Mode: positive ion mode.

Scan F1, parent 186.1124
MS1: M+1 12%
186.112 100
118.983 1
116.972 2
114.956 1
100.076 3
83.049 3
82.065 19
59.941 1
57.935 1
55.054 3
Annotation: C9H16NO3+; most likely C9H15NO3 as [M+H]+. No structure assigned. Observed at 1.2 min. Energy setting: 57.
Peaks:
- 186.112 = C9H16NO3+ precursor
- 100.076 = C5H10NO+
- 83.049 = C5H7O+
- 82.065 = C5H8N+
- 55.054 = C4H7+

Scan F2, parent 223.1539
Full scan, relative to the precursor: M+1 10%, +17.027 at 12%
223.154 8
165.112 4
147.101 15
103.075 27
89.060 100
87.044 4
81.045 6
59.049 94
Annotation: [M+H]+ of C10H22O5; probably Tetraglyme, COCCOCCOCCOCCOC or a near isomer. Class: Organooxygen compounds. Observed at 1.3 min. Energy setting: 57.
Peaks:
- 223.154 = C10H23O5+ precursor
- 165.112 = C7H17O4+
- 147.101 = C7H15O3+
- 103.075 = C5H11O2+
- 89.060 = C4H9O2+
- 87.044 = C4H7O2+
- 59.049 = C3H7O+
Possible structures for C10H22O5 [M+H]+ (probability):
- Tetraglyme, COCCOCCOCCOCCOC, p=0.39
- CC(O)COC(C)COCCOCCO (in silico), p=0.04
- not listed, p=0.57

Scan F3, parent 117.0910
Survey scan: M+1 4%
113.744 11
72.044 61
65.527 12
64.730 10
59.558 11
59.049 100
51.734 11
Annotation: Composition C6H13O2+; not identified further. Observed at 1.2 min. Energy setting: 57.

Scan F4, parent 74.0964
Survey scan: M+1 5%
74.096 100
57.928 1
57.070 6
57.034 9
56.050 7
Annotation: Composition C4H12N+; not identified further. May be an in-source fragment. Observed at 1.3 min. Energy setting: 57.

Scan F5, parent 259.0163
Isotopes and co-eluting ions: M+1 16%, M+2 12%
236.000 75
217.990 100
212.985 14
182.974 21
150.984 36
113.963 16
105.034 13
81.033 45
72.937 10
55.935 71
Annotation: Reads as inorganic or metal-containing ion. Observed at 1.2 min. Energy setting: 57.

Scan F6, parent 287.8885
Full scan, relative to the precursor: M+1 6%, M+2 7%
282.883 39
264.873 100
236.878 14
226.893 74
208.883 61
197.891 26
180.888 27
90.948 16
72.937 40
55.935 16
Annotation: Reads as inorganic or metal-containing ion. Observed at 1.4 min. Energy setting: 57.

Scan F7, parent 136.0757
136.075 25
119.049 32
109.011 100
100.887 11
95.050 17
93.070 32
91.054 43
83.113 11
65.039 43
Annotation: Composition C8H10NO+; not identified further. The spectrum may be mixed. Observed at 1.2 min. Energy setting: 57.
Peaks:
- 136.075 = C8H10NO+ precursor
- 119.049 = C8H7O+
- 95.050 = C6H7O+
- 93.070 = C7H9+
- 91.054 = C7H7+
- 65.039 = C5H5+

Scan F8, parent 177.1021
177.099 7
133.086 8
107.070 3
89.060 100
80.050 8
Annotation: Best ion formula, uncertain: C10H13N2O+. This ion alone may not settle the call. Some main peaks are unassigned, so the spectrum may be mixed. The spectrum may be mixed. Observed at 1.4 min. Energy setting: 57.

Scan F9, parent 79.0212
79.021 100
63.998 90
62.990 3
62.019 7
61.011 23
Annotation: C2H6OS, seen as [M+H]+; assigned to Dimethyl sulfoxide, C[S+](C)[O-]. Observed at 1.4 min. Energy setting: 57.
Peaks:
- 79.021 = C2H7OS+ precursor
- 61.011 = C2H5S+
Possible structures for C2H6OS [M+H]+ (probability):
- Dimethyl sulfoxide, C[S+](C)[O-], p=0.90
- not listed, p=0.10

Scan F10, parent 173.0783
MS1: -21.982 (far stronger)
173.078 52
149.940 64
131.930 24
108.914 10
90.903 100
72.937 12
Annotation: Composition C6H14NaO4+; not identified further. This ion alone may not settle the call. Some main peaks are unassigned, so the spectrum may be mixed. Observed at 1.4 min. Energy setting: 57.

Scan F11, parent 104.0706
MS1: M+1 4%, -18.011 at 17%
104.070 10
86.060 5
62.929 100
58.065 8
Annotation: Composition C4H10NO2+; not identified further. May be an in-source fragment. Some main peaks are unassigned, so the spectrum may be mixed. Observed at 1.3 min. Energy setting: 57.

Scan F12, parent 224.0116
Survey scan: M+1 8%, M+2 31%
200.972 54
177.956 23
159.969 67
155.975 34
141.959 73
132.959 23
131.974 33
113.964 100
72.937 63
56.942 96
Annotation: Reads as inorganic or metal-containing ion. Observed at 1.2 min. Energy setting: 57.

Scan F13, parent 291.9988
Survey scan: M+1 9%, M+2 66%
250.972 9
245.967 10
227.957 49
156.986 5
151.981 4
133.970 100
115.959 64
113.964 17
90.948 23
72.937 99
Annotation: Reads as inorganic or metal-containing ion. Observed at 1.3 min. Energy setting: 57.

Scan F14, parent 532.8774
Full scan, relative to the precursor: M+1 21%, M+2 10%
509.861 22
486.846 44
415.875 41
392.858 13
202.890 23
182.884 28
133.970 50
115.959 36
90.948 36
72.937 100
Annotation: Reads as inorganic or metal-containing ion. Observed at 1.3 min. Energy setting: 57.

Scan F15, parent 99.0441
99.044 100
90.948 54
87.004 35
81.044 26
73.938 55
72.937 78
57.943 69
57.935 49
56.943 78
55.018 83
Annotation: Reads as inorganic or metal-containing ion. The spectrum may be mixed. Observed at 1.3 min. Energy setting: 57.

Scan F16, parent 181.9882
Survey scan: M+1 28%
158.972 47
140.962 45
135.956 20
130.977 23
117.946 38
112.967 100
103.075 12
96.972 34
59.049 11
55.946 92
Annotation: Reads as inorganic or metal-containing ion. Observed at 1.2 min. Energy setting: 57.

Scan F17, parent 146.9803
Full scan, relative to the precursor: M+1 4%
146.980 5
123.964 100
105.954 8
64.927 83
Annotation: Reads as inorganic or metal-containing ion. Observed at 1.3 min. Energy setting: 57.

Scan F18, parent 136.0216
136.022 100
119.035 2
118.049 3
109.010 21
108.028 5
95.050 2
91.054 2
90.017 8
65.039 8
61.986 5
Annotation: Best ion formula, uncertain: C7H6NS+. The spectrum may be mixed. Observed at 1.3 min. Energy setting: 57.
Peaks:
- 136.022 = C7H6NS+ precursor
- 109.010 = C6H5S+
- 65.039 = C5H5+

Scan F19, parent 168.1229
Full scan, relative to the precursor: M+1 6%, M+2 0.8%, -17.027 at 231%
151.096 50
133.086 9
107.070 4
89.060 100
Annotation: [M+NH4]+ of C6H14O4, probably Triethylene glycol, OCCOCCOCCO. Class: Organooxygen compounds. Observed at 1.4 min. Energy setting: 57.
Peaks:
- 151.096 = C6H15O4+
- 133.086 = C6H13O3+
- 107.070 = C4H11O3+ from *OCCOCCO
- 89.060 = C4H9O2+ from *CCOCCO
Possible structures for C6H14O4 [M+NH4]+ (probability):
- Triethylene glycol, OCCOCCOCCO, p=0.81
- not listed, p=0.19

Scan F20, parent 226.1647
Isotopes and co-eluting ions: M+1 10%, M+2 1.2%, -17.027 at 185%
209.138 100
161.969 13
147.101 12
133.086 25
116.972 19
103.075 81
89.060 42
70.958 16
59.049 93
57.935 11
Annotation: [M+NH4]+ of C9H20O5, probably COCCOCCOCCOCCO. Class: Organooxygen compounds. Observed at 1.2 min. Energy setting: 57.
Peaks:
- 209.138 = C9H21O5+
- 147.101 = C7H15O3+ from *CCOCCOCCOC
- 133.086 = C6H13O3+
- 103.075 = C5H11O2+ from *CCOCCOC
- 89.060 = C4H9O2+
- 59.049 = C3H7O+
Possible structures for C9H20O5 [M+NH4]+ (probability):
- COCCOCCOCCOCCO, p=0.79
- not listed, p=0.21

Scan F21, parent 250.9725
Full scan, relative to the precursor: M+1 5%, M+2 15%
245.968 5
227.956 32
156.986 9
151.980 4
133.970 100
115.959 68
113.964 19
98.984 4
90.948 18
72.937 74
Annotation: Reads as inorganic or metal-containing ion. Observed at 1.3 min. Energy setting: 57.

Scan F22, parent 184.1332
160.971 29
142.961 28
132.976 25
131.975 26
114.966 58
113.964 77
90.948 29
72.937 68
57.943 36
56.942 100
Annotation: Reads as inorganic or metal-containing ion. The spectrum may be mixed. Observed at 1.2 min. Energy setting: 57.

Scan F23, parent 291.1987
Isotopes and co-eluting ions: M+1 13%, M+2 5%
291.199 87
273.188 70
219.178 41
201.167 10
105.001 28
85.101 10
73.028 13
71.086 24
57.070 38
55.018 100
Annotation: Tentatively 3-dodecylsulfinylpropanoic acid, CCCCCCCCCCCCS(=O)CCC(=O)O or a related isomer (C15H30O3S, [M+H]+). Observed at 1.3 min. Energy setting: 57.
Peaks:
- 291.199 = C15H31O3S+ precursor
- 273.188 = C15H29O2S+
- 219.178 = C12H27OS+
- 201.167 = C12H25S+
- 105.001 = C3H5O2S+
- 85.101 = C6H13+
- 73.028 = C3H5O2+
- 71.086 = C5H11+
- 57.070 = C4H9+
- 55.018 = C3H3O+
Possible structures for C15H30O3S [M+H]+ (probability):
- 3-dodecylsulfinylpropanoic acid, CCCCCCCCCCCCS(=O)CCC(=O)O, p=0.52
- CCCCCCCCCC[S+](CCO)CCC(=O)[O-] (in silico), p=0.04
- not listed, p=0.44

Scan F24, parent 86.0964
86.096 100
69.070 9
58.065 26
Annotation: C5H12N+; most likely C5H11N as [M+H]+. No structure assigned. The spectrum may be mixed. Observed at 1.4 min. Energy setting: 57.
Peaks:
- 86.096 = C5H12N+ precursor
- 69.070 = C5H9+
- 58.065 = C3H8N+
Possible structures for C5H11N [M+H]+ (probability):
- Piperidine, C1CCNCC1, p=0.18
- not listed, p=0.82

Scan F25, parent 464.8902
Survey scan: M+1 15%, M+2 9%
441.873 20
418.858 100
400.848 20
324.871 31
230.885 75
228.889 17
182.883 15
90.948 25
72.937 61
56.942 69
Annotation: Reads as inorganic or metal-containing ion. Observed at 1.3 min. Energy setting: 57.

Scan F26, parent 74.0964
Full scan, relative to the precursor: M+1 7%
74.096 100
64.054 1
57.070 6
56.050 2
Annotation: Best ion formula, uncertain: C4H12N+. Class: Organonitrogen compounds. May be an in-source fragment. Observed at 1.2 min. Energy setting: 57.
Peaks:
- 74.096 = C4H12N+ precursor
- 57.070 = C4H9+

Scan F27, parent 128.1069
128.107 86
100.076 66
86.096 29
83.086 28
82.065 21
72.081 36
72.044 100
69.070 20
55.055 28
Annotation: C7H14NO+; most likely C7H13NO as [M+H]+. No structure assigned. The spectrum may be mixed. Observed at 1.4 min. Energy setting: 57.
Peaks:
- 128.107 = C7H14NO+ precursor
- 100.076 = C5H10NO+
- 86.096 = C5H12N+
- 83.086 = C6H11+
- 82.065 = C5H8N+
- 72.081 = C4H10N+
- 72.044 = C3H6NO+
- 69.070 = C5H9+
- 55.055 = C4H7+
Possible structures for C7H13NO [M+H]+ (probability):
- hept-3-enamide, CCCC=CCC(N)=O, p=0.07
- 3-(2-methylbutyl)aziridin-2-one, CCC(C)CC1NC1=O, p=0.05
- not listed, p=0.88

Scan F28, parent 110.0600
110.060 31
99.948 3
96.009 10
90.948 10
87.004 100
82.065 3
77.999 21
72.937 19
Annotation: Best ion formula, uncertain: C6H8NO+. Some main peaks are unassigned, so the spectrum may be mixed. The spectrum may be mixed. Observed at 1.4 min. Energy setting: 57.

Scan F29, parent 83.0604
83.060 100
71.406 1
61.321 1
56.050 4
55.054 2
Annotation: C4H7N2+; most likely C4H6N2 as [M+H]+. No structure assigned. Observed at 1.3 min. Energy setting: 57.

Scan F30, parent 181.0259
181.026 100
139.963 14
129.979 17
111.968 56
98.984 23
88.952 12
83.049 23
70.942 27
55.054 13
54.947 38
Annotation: Reads as inorganic or metal-containing ion. The spectrum may be mixed. Observed at 1.2 min. Energy setting: 57.

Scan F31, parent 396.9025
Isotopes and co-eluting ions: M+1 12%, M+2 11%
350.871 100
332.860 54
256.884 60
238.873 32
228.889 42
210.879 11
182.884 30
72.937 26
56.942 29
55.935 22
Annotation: Reads as inorganic or metal-containing ion. Observed at 1.3 min. Energy setting: 57.

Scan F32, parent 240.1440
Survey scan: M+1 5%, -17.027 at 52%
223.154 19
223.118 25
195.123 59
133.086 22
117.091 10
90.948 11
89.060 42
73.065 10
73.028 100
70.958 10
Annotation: [M+NH4]+ of C9H18O6, probably 2-[2-[2-(2-hydroxyethoxy)ethoxy]ethoxy]ethyl formate, O=COCCOCCOCCOCCO. Class: Carboxylic acids and derivatives. Observed at 1.2 min. Energy setting: 57.
Peaks:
- 223.118 = C9H19O6+
- 195.123 = C8H19O5+
- 133.086 = C6H13O3+ from *CCOCCOCCO
- 117.091 = C6H13O2+
- 89.060 = C4H9O2+ from *CCOCCO
- 73.065 = C4H9O+
- 73.028 = C3H5O2+
Possible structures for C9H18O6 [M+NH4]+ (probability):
- 2-[2-[2-(2-hydroxyethoxy)ethoxy]ethoxy]ethyl formate, O=COCCOCCOCCOCCO, p=0.71
- not listed, p=0.29

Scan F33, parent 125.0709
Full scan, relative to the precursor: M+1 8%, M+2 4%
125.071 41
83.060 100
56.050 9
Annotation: C6H9N2O+; most likely C6H8N2O as [M+H]+. No structure assigned. Observed at 1.2 min. Energy setting: 57.
Peaks:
- 125.071 = C6H9N2O+ precursor
- 83.060 = C4H7N2+
- 56.050 = C3H6N+

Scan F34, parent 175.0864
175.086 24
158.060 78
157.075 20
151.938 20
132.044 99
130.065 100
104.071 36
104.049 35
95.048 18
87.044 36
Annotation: C10H11N2O+; most likely C10H10N2O as [M+H]+. No structure assigned. Observed at 1.4 min. Energy setting: 57.
Peaks:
- 175.086 = C10H11N2O+ precursor
- 158.060 = C10H8NO+
- 157.075 = C10H9N2+
- 132.044 = C8H6NO+
- 130.065 = C9H8N+
- 104.049 = C7H6N+
- 95.048 = C6H7O+

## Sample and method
Species: Homo sapiens
Instrument: Thermo Q Exactive HF hybrid Orbitrap
Treatment: mock infection (DMEM only)
Strain: A549
Material: A549 cells
Time: 4 days
Sample: genotype: Human
Data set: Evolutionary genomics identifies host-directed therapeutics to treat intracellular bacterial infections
